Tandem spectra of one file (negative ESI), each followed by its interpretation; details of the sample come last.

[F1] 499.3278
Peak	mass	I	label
1	59.0138	100.0	C2H3O2-
2	365.2690	9.5
Annotation: Tentative composition C27H47O8-. Estimated probability 0.67. Collision energy 27.5.

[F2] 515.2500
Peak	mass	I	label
1	59.0138	100.0	C2H3O2-
2	61.9883	3.2
3	71.0138	4.2	C3H3O2-
4	93.0345	7.4	C6H5O-
5	96.9600	3.1
6	121.0298	2.5
7	173.0453	15.4	C7H9O5-
8	174.0487	4.9
9	191.0561	5.0	C7H11O6-
10	515.2532	11.4	C25H39O11- (precursor)
Annotation: Tentative composition C25H39O11-. Estimated probability 0.84. Collision energy 27.5.

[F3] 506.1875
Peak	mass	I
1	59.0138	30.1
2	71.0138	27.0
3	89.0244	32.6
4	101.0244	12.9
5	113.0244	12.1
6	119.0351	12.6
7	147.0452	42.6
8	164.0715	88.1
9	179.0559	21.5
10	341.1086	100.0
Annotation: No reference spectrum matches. No formula scored well. Low-mass fragments fit 119.0351 C4H7O4-, 113.0244 C5H5O3-, 101.0244 C4H5O3-, 89.0244 C3H5O3-, 71.0138 C3H3O2-, 59.0138 C2H3O2-. Commonly read as 89.0244 (lactate), though other structures fit. Collision energy 27.5.

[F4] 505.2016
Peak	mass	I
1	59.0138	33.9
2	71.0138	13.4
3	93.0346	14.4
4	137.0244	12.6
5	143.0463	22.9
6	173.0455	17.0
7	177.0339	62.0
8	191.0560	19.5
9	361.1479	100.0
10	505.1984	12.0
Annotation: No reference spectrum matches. No formula scored well. Low-mass fragments fit 143.0463 C5H7N2O3-, 137.0244 C7H5O3-, 93.0346 C6H5O-, 71.0138 C3H3O2-, 59.0138 C2H3O2-. Collision energy 27.5.

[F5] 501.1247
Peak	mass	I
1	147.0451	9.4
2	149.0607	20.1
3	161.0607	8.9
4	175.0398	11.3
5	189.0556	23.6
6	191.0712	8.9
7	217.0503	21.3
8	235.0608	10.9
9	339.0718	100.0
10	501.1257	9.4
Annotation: C21H25O14-; most likely C21H26O14 as [M-H]-. No structure assigned. Collision energy 27.5.

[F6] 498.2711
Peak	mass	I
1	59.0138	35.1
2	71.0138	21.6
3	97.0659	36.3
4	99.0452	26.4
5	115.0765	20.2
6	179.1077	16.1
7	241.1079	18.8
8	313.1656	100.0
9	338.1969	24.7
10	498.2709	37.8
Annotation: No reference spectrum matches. No formula scored well. Low-mass fragments fit 115.0765 C6H11O2-, 99.0452 C5H7O2-, 97.0659 C6H9O-, 71.0138 C3H3O2-, 59.0138 C2H3O2-. Collision energy 27.5.

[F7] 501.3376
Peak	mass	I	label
1	149.0972	24.7	C10H13O-
2	163.1129	100.0	C11H15O-
3	164.1164	2.0
4	325.2176	30.6	C22H29O2-
5	337.2174	14.5	C23H29O2-
6	501.3377	92.5	C34H45O3- (precursor)
Annotation: Tentatively Cc1cc(Cc2cc(C(C)(C)C)cc(Cc3cc(C)cc(C(C)(C)C)c3O)c2O)c(O)c(C(C)(C)C)c1 or a related isomer (C34H46O3, [M-H]-). Class: Benzene and substituted derivatives. Estimated probability 0.50. Collision energy 27.5.
Possible structures for C34H46O3 [M-H]- (probability): Cc1cc(Cc2cc(C(C)(C)C)cc(Cc3cc(C)cc(C(C)(C)C)c3O)c2O)c(O)c(C(C)(C)C)c1 (42%) | Cc1cc(C(C)(C)C)cc(Cc2cc(C(C)(C)C)cc(Cc3cc(C(C)(C)C)cc(C)c3O)c2O)c1O (29%) | Cc1cc(Cc2ccc(C(C)(C)C)c(Cc3cc(C)cc(C(C)(C)C)c3O)c2O)c(O)c(C(C)(C)C)c1 (4%) | something else (25%)

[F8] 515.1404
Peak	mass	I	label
1	85.0294	4.9	C4H5O2-
2	87.0087	4.5	C3H3O3-
3	93.0346	18.1	C6H5O-
4	135.0452	19.1	C8H7O2-
5	161.0243	8.5	C9H5O3-
6	173.0455	5.6	C7H9O5-
7	179.0348	15.2	C9H7O4-
8	191.0560	100.0	C7H11O6-
9	353.0879	10.8	C16H17O9-
10	515.1400	64.6	C22H27O14- (precursor)
Annotation: Tentatively O=C(C=Cc1ccc(OC2OC(CO)C(O)C(O)C2O)c(O)c1)OC1CC(O)(C(=O)O)CC(O)C1O or a related isomer (C22H28O14, [M-H]-). Estimated probability 0.53. Collision energy 27.5.
Possible structures for C22H28O14 [M-H]- (probability): O=C(C=Cc1ccc(OC2OC(CO)C(O)C(O)C2O)c(O)c1)OC1CC(O)(C(=O)O)CC(O)C1O (34%) | 4-O-(4-O-glucopyranosylcaffeoyl)quinic acid, O=C(C=Cc1ccc(OC2OC(CO)C(O)C(O)C2O)c(O)c1)OC1C(O)CC(O)(C(=O)O)CC1O (4%) | something else (62%)

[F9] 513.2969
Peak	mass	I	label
1	59.0138	16.0	C2H3O2-
2	96.9601	4.3
3	100.0406	3.6
4	117.0347	3.9
5	119.0503	100.0	C8H7O-
6	145.0296	12.9	C9H5O2-
7	206.0821	3.8
8	453.2757	20.3
9	471.2856	3.9
10	513.2970	54.9	C29H41N2O6- (precursor)
Annotation: Tentative composition C29H41N2O6-. Estimated probability 0.84. Collision energy 27.5.

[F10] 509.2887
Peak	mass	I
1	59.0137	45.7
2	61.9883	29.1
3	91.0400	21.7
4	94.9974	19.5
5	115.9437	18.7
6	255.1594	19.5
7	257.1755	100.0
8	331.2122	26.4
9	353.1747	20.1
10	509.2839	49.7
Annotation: Tentative composition C24H46O9P-. Collision energy 27.5.

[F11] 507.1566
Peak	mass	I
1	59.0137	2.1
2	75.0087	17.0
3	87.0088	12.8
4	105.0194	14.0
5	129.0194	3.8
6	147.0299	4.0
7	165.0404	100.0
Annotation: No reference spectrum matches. No formula scored well. Low-mass fragments fit 105.0194 C3H5O4-, 87.0088 C3H3O3-, 75.0087 C2H3O3-. Collision energy 27.5.

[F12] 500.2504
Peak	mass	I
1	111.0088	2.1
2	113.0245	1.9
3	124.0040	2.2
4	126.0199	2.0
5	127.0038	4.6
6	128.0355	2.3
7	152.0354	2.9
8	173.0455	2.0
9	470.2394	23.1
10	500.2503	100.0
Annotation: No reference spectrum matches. No formula scored well. Low-mass fragments fit 152.0354 C7H6NO3-, 128.0355 C5H6NO3-, 127.0038 C5H3O4-, 126.0199 C5H4NO3-, 113.0245 C5H5O3-, 111.0088 C5H3O3-. Collision energy 27.5.

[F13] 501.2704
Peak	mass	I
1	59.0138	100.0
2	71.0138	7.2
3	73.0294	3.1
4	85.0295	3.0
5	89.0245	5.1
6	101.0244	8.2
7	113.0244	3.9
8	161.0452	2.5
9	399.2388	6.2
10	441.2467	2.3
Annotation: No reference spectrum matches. No formula scored well. Low-mass fragments fit 101.0244 C4H5O3-, 89.0245 C3H5O3-, 71.0138 C3H3O2-, 59.0138 C2H3O2-. Collision energy 27.5.

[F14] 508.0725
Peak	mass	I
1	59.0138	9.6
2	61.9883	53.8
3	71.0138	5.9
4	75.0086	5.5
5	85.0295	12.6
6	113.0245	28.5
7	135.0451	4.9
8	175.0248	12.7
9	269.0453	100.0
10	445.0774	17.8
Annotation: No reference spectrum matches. No formula scored well. Low-mass fragments fit 113.0245 C5H5O3-, 85.0295 C4H5O2-, 75.0086 C2H3O3-, 71.0138 C3H3O2-, 59.0138 C2H3O2-. Commonly read as 113.0245 (hexuronic acid or hexose fragment), though other structures fit. Collision energy 27.5.

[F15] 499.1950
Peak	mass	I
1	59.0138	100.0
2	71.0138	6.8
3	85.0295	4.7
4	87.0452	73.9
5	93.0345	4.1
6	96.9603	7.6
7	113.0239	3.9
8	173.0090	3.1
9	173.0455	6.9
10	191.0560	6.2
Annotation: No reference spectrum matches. No formula scored well. Low-mass fragments fit 87.0452 C4H7O2-, 71.0138 C3H3O2-, 59.0138 C2H3O2-. Collision energy 27.5.

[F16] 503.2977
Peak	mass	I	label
1	59.0138	100.0	C2H3O2-
2	71.0139	2.0
3	96.9601	13.2
4	173.0461	2.3
5	359.2539	3.4
6	383.2551	18.2
7	401.2658	3.4
8	443.2763	33.3	C22H39N2O7- (C2H4O2 lost)
Annotation: Tentative composition C24H43N2O9-. Estimated probability 0.51. Collision energy 27.5.

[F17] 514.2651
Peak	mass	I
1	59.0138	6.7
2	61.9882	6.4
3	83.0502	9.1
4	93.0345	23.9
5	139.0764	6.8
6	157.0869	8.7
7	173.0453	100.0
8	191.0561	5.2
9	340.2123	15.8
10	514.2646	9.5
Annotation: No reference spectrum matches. No formula scored well. Low-mass fragments fit 93.0345 C6H5O-, 83.0502 C5H7O-, 59.0138 C2H3O2-. Commonly read as 93.0345 (phenolate), though other structures fit. Collision energy 27.5.

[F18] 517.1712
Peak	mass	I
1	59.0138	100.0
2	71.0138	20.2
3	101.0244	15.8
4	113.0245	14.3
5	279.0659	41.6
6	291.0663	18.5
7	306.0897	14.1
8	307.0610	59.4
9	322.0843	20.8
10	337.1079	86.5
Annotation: C26H29O11-; most likely C26H30O11 as [M-H]-. No structure assigned. Collision energy 27.5.

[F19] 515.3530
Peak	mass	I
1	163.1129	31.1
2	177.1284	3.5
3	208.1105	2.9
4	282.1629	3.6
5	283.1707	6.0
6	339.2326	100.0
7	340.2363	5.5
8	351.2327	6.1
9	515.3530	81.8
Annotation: C35H47O3-; most likely C35H48O3 as [M-H]-. No structure assigned. Collision energy 27.5.

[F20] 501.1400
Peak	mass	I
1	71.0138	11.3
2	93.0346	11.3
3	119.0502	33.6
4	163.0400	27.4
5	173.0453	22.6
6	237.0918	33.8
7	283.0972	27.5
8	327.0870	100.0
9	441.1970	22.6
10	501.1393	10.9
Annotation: C25H25O11-; most likely C25H26O11 as [M-H]-. No structure assigned. Collision energy 27.5.

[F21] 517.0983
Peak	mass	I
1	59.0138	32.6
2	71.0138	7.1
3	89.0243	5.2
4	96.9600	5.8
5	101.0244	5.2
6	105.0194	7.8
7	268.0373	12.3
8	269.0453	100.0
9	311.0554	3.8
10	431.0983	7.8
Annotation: Composition C24H21O13-; not identified further. Collision energy 27.5.

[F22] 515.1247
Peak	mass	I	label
1	59.0138	47.2	C2H3O2-
2	71.0138	40.7	C3H3O2-
3	89.0244	45.0	C3H5O3-
4	101.0244	17.5	C4H5O3-
5	112.9881	14.3	C4HO4-
6	113.0245	13.3	C5H5O3-
7	119.0348	14.0	C4H7O4-
8	142.9986	13.7	C5H3O5-
9	179.0561	22.3	C6H11O6-
10	341.1086	100.0
Annotation: C18H27O17-; most likely C18H28O17 as [M-H]-. No structure assigned. Estimated probability 0.94. Collision energy 27.5.

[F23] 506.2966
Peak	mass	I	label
1	59.0138	12.6	C2H3O2-
2	71.0138	15.5	C3H3O2-
3	73.0294	7.4	C3H5O2-
4	85.0294	9.5	C4H5O2-
5	101.0244	13.0	C4H5O3-
6	113.0244	6.0	C5H5O3-
7	285.2069	6.1
8	294.2072	6.3
9	344.2438	42.2
10	506.2963	100.0	C24H44NO10- (precursor)
Annotation: C24H44NO10-; most likely C24H45NO10 as [M-H]-. No structure assigned. Estimated probability 0.99. Collision energy 27.5.

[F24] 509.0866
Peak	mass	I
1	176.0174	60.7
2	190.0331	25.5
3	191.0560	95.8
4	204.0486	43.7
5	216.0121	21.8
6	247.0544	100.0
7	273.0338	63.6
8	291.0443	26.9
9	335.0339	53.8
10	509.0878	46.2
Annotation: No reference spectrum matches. No formula scored well. Collision energy 27.5.

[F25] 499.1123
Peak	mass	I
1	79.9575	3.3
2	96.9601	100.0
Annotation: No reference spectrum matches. Candidate ion formulas, none certain: C18H27O14S- 0.24. Collision energy 27.5.

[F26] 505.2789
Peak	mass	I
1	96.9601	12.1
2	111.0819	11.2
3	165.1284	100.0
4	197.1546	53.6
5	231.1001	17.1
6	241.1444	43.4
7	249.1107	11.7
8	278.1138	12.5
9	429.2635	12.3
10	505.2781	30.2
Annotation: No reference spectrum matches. No formula scored well. Low-mass fragments fit 111.0819 C7H11O-. Collision energy 27.5.

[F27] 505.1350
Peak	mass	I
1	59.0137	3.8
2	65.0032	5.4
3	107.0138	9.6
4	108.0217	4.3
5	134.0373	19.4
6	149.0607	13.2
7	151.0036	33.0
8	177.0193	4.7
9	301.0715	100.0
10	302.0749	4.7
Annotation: C24H25O12-; most likely C24H26O12 as [M-H]-. No structure assigned. Collision energy 27.5.

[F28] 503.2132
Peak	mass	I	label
1	59.0138	17.5	C2H3O2-
2	71.0138	9.7	C3H3O2-
3	89.0244	5.9	C3H5O3-
4	101.0244	7.0	C4H5O3-
5	113.0245	5.4	C5H5O3-
6	173.0453	6.5	C7H9O5-
7	191.0561	3.9
8	223.1338	100.0	C13H19O3-
9	253.0928	11.1	C9H17O8-
10	503.2132	47.2	C23H35O12- (precursor)
Annotation: Tentative composition C23H35O12-. This spectrum alone may not be enough to confirm it. Estimated probability 0.53. Collision energy 27.5.
Possible structures for C21H32O10 [M+CH3COO]- (probability): CC(C=CC1(O)C2(C)COC1(C)CC(O)C2)=CC(=O)OC1OC(CO)C(O)C(O)C1O (14%) | dihydrophaseic acid 4-O-glucoside, CC(C=CC1(O)C2(C)COC1(C)CC(OC1OC(CO)C(O)C(O)C1O)C2)=CC(=O)O (5%) | something else (81%)

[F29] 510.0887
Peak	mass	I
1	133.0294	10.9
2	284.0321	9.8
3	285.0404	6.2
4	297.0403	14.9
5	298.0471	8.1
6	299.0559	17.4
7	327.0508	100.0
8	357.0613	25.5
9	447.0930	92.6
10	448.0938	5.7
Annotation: Tentative composition C21H20NO14-. Collision energy 27.5.

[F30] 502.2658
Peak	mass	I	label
1	71.0138	15.8	C3H3O2-
2	96.9601	35.6
3	101.0246	17.0	C4H5O3-
4	111.0089	37.1	C5H3O3-
5	127.0038	100.0	C5H3O4-
6	129.0195	16.2	C5H5O4-
7	141.0195	19.6	C6H5O4-
8	159.0300	42.3	C6H7O5-
9	342.2284	42.3
10	502.2657	28.6	C24H40NO10- (precursor)
Annotation: Tentative composition C24H40NO10-. Estimated probability 0.83. Collision energy 27.5.

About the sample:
Source given for the study: Broussonetia papyrifera
MS platform: Q Exactive
Project: Reference metabolome of Broussonetia papyrifera, several tissues, redundant spectra removed
